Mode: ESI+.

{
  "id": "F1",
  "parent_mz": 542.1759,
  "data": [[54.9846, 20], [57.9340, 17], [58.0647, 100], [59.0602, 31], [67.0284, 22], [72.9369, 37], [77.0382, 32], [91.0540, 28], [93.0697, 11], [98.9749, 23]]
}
Small ions: 93.0697 C7H9+, 91.0540 C7H7+, 77.0382 C6H5+, 59.0602 C2H7N2+, 58.0647 C3H8N+. Often a marker: 91.0540 (benzyl or tropylium); isomers are possible. Retention 23.6 min.

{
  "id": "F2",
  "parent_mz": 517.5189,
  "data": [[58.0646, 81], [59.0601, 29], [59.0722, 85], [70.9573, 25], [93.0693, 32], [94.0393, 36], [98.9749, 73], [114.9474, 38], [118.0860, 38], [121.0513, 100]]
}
Small ions: 118.0860 C5H12NO2+, 59.0601 C2H7N2+. Retention 23.5 min.

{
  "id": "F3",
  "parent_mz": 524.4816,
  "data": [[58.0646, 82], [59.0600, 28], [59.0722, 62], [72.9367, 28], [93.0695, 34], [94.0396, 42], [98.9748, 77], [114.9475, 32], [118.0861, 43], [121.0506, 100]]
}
Small ions: 118.0861 C5H12NO2+, 94.0396 C4H4N3+, 59.0600 C2H7N2+. Retention 23.4 min.

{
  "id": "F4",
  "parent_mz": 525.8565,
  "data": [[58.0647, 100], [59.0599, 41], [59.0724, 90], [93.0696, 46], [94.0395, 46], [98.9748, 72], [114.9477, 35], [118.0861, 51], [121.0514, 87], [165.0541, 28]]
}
Small ions: 118.0861 C5H12NO2+, 93.0696 C7H9+, 58.0647 C3H8N+. Retention 23.6 min.

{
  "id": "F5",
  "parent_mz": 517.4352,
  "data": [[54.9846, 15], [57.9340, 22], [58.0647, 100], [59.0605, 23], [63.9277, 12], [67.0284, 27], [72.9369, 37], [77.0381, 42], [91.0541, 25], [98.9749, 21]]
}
Small ions: 91.0541 C7H7+, 59.0605 C2H7N2+, 58.0647 C3H8N+. Often a marker: 91.0541 (benzyl or tropylium); isomers are possible. Retention 23.7 min.

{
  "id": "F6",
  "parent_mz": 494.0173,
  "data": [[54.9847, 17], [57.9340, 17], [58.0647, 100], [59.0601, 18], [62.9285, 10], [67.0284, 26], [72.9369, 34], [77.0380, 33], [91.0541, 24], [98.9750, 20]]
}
Small ions: 91.0541 C7H7+, 59.0601 C2H7N2+, 58.0647 C3H8N+. Often a marker: 91.0541 (benzyl or tropylium); isomers are possible. Retention 23.6 min.

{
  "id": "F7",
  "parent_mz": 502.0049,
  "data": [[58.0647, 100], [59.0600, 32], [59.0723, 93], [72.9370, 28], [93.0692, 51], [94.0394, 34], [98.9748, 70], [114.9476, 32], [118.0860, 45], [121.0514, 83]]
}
Likely inorganic or metal-containing ion. This scan alone may not settle the call. Retention 23.6 min.

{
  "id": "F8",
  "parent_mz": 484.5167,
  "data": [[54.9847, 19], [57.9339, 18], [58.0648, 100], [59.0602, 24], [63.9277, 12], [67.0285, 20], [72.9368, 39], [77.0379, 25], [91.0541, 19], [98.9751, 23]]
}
Likely inorganic or metal-containing ion. This scan alone may not settle the call. Retention 23.5 min.

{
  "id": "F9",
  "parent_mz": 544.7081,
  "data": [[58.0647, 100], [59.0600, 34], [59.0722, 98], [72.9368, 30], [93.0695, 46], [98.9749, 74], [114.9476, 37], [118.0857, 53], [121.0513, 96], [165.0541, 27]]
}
Small ions: 93.0695 C7H9+, 59.0600 C2H7N2+, 58.0647 C3H8N+. Retention 23.6 min.

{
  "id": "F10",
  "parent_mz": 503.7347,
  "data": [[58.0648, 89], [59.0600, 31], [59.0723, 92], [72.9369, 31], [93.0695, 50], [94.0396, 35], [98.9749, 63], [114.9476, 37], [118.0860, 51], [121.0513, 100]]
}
Small ions: 118.0860 C5H12NO2+, 94.0396 C4H4N3+, 93.0695 C7H9+, 59.0600 C2H7N2+, 58.0648 C3H8N+. Retention 23.7 min.

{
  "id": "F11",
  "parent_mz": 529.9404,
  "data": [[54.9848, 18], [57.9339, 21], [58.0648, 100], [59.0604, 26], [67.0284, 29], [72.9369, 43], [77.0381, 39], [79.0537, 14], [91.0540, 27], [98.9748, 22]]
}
Small ions: 91.0540 C7H7+, 59.0604 C2H7N2+, 58.0648 C3H8N+. Often a marker: 91.0540 (benzyl or tropylium); isomers are possible. Retention 23.7 min.

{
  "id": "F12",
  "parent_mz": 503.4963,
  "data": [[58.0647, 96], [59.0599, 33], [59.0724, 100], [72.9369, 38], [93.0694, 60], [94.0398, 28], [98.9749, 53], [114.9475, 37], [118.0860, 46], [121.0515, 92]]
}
Small ions: 118.0860 C5H12NO2+, 94.0398 C4H4N3+, 58.0647 C3H8N+. Retention 23.7 min.

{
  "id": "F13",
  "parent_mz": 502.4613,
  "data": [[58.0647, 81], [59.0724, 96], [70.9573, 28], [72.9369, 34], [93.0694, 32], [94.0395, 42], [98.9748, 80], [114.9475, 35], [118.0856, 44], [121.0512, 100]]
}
Unassigned. Retention 23.5 min.

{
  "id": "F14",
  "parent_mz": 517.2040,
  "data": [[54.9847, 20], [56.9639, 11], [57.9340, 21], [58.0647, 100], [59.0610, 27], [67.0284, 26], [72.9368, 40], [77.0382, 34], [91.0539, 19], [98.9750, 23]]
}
Small ions: 91.0539 C7H7+, 58.0647 C3H8N+. Often a marker: 91.0539 (benzyl or tropylium); isomers are possible. Retention 23.6 min.

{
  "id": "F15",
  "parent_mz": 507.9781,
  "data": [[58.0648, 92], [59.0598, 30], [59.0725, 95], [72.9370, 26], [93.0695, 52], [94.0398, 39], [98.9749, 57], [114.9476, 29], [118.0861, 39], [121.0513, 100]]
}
Small ions: 118.0861 C5H12NO2+, 94.0398 C4H4N3+, 58.0648 C3H8N+. Retention 23.6 min.

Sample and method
Species named by the depositors: Water
Study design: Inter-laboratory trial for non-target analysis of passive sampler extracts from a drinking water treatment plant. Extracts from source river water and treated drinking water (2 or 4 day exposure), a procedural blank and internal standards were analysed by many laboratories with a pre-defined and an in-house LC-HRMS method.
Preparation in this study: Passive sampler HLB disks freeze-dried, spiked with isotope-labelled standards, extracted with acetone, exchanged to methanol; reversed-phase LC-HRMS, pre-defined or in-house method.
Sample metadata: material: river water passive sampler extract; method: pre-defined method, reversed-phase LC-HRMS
Keywords: Network
MassIVE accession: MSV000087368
